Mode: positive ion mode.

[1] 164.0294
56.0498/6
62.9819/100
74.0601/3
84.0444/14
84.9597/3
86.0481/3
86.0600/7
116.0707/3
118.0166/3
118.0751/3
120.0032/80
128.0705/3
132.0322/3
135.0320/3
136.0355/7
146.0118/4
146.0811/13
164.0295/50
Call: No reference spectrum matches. No formula scored well. It comes off at 18 s.

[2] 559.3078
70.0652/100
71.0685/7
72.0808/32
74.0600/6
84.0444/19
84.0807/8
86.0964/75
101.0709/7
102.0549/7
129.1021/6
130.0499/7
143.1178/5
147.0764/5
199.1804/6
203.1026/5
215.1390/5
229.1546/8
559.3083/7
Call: C24H43N6O9+; most likely C24H42N6O9 as [M+H]+. No structure assigned. This scan alone may not settle the call. (p = 0.74). It comes off at 133 s.
Peak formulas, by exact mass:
m/z 70.0652 C4H8N+
m/z 72.0808 C4H10N+
m/z 74.0600 C3H8NO+
m/z 84.0444 C4H6NO+
m/z 84.0807 C5H10N+
m/z 86.0964 C5H12N+
m/z 101.0709 C4H9N2O+
m/z 102.0549 C4H8NO2+
m/z 129.1021 C6H13N2O+
m/z 130.0499 C5H8NO3+
m/z 143.1178 C7H15N2O+
m/z 147.0764 C5H11N2O3+
m/z 199.1804 C11H23N2O+
m/z 203.1026 C8H15N2O4+
m/z 215.1390 C10H19N2O3+
m/z 229.1546 C11H21N2O3+
m/z 559.3083 C24H43N6O9+ (precursor)

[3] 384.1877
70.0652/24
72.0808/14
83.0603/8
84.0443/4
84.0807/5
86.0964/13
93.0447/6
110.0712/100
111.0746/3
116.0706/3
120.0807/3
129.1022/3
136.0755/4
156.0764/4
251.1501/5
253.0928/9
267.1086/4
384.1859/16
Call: [M+H]+ of C16H25N5O6; a weak lead is CC(C)CC(NC(=O)C(Cc1cnc[nH]1)NC(=O)C(N)CC(=O)O)C(=O)O or something close to it. Class: Polypeptides. (p = 0.52). It comes off at 136 s.
Peak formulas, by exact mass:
m/z 70.0652 C4H8N+
m/z 72.0808 C4H10N+
m/z 83.0603 C4H7N2+
m/z 84.0443 C4H6NO+
m/z 84.0807 C5H10N+
m/z 86.0964 C5H12N+
m/z 93.0447 C5H5N2+
m/z 110.0712 C5H8N3+
m/z 136.0755 C8H10NO+
m/z 251.1501 C12H19N4O2+
m/z 253.0928 C10H13N4O4+
m/z 267.1086 C11H15N4O4+
m/z 384.1859 C16H26N5O6+ (precursor)

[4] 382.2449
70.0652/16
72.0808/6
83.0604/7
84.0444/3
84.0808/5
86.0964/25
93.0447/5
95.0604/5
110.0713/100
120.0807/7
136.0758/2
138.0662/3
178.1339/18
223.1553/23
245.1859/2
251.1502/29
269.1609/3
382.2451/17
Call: [M+H]+ of C18H31N5O4; a weak lead is CCC(C)C(N)C(=O)NC(Cc1cnc[nH]1)C(=O)NC(CC(C)C)C(=O)O or something close to it. (p = 0.52). It comes off at 139 s.
Peak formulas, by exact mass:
m/z 70.0652 C4H8N+
m/z 72.0808 C4H10N+
m/z 83.0604 C4H7N2+
m/z 84.0808 C5H10N+
m/z 86.0964 C5H12N+
m/z 93.0447 C5H5N2+
m/z 95.0604 C5H7N2+
m/z 110.0713 C5H8N3+
m/z 120.0807 C8H10N+
m/z 178.1339 C10H16N3+
m/z 223.1553 C11H19N4O+
m/z 251.1502 C12H19N4O2+
m/z 382.2451 C18H32N5O4+ (precursor)
Candidates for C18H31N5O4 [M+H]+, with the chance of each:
CC(C)CC(N)C(=O)NC(Cc1cnc[nH]1)C(=O)NC(CC(C)C)C(=O)O 15%
CCC(C)C(NC(=O)C(Cc1cnc[nH]1)NC(=O)C(N)CC(C)C)C(=O)O 9%
CCC(C)C(N)C(=O)NC(Cc1cnc[nH]1)C(=O)NC(CC(C)C)C(=O)O 5%
CCC(C)C(N)C(=O)NC(Cc1cnc[nH]1)C(=O)NC(C(=O)O)C(C)CC 4%
something else 67%

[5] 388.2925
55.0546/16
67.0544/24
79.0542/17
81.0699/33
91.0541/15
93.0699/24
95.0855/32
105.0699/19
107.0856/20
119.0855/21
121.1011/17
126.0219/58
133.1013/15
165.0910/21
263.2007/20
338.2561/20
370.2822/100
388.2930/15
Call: Tentative composition C25H39O3+. The selected precursor is its M+1 isotope peak. (p = 0.77). It comes off at 183 s.

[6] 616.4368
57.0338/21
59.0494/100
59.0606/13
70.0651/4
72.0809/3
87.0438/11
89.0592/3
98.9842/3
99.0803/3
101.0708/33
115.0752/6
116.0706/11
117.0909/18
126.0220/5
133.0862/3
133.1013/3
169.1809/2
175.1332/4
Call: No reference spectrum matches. No formula scored well. Fragments with one fitting formula: 117.0909 C6H13O2+, 116.0706 C5H10NO2+, 115.0752 C6H11O2+, 101.0708 C4H9N2O+, 87.0438 C4H7O2+, 59.0606 C2H7N2+, 59.0494 C3H7O+, 57.0338 C3H5O+. It comes off at 219 s.

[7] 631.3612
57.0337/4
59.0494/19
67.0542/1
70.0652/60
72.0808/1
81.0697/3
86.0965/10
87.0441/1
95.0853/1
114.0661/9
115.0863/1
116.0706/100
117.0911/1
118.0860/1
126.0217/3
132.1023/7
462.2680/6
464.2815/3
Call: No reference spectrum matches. No formula scored well. Fragments with one fitting formula: 132.1023 C6H14NO2+, 116.0706 C5H10NO2+, 114.0661 C4H8N3O+, 86.0965 C5H12N+, 70.0652 C4H8N+, 59.0494 C3H7O+. Often a marker: 70.0652 (proline immonium); isomers are possible. It comes off at 227 s.

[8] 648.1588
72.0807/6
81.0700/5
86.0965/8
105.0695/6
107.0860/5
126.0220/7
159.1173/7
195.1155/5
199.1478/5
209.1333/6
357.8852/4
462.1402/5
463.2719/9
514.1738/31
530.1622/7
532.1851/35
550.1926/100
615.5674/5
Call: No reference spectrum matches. No formula scored well. Fragments with one fitting formula: 159.1173 C12H15+, 105.0695 C8H9+, 86.0965 C5H12N+, 81.0700 C6H9+, 72.0807 C4H10N+. It comes off at 350 s.

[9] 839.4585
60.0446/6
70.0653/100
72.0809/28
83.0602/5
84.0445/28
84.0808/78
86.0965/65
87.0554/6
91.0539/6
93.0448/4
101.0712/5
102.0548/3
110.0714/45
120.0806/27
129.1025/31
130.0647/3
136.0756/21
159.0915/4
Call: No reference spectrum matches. No formula scored well. Fragments with one fitting formula: 136.0756 C8H10NO+, 129.1025 C6H13N2O+, 120.0806 C8H10N+, 110.0714 C5H8N3+, 101.0712 C4H9N2O+, 91.0539 C7H7+, 87.0554 C3H7N2O+, 86.0965 C5H12N+, 84.0808 C5H10N+, 84.0445 C4H6NO+, 83.0602 C4H7N2+, 72.0809 C4H10N+, 70.0653 C4H8N+, 60.0446 C2H6NO+. Often a marker: 136.0756 (tyrosine immonium), 120.0806 (phenylalanine immonium), 110.0714 (histidine immonium); isomers are possible. It comes off at 365 s.

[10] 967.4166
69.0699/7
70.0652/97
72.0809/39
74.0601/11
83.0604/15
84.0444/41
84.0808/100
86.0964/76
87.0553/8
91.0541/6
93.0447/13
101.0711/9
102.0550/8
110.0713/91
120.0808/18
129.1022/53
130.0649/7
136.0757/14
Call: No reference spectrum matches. No formula scored well. Fragments with one fitting formula: 136.0757 C8H10NO+, 130.0649 C9H8N+, 129.1022 C6H13N2O+, 120.0808 C8H10N+, 110.0713 C5H8N3+, 102.0550 C4H8NO2+, 101.0711 C4H9N2O+, 93.0447 C5H5N2+, 91.0541 C7H7+, 87.0553 C3H7N2O+, 86.0964 C5H12N+, 84.0808 C5H10N+, 84.0444 C4H6NO+, 83.0604 C4H7N2+, 74.0601 C3H8NO+, 72.0809 C4H10N+, 70.0652 C4H8N+, 69.0699 C5H9+. Often a marker: 120.0808 (phenylalanine immonium), 110.0713 (histidine immonium), 86.0964 (leucine or isoleucine immonium); isomers are possible. It comes off at 368 s.

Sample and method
Organism or sample type: Mus musculus
MS platform: Q Exactive
Study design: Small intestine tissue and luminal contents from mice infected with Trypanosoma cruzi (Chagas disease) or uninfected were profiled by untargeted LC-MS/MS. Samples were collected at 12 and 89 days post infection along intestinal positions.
Sample: time: 12 days post infection; treatment: Trypanosoma cruzi infection; method: C8 reverse phase, positive mode, Q Exactive ddMS2; material: small intestine contents
Study: Mice GIMap Small-Intestine Positive
Repository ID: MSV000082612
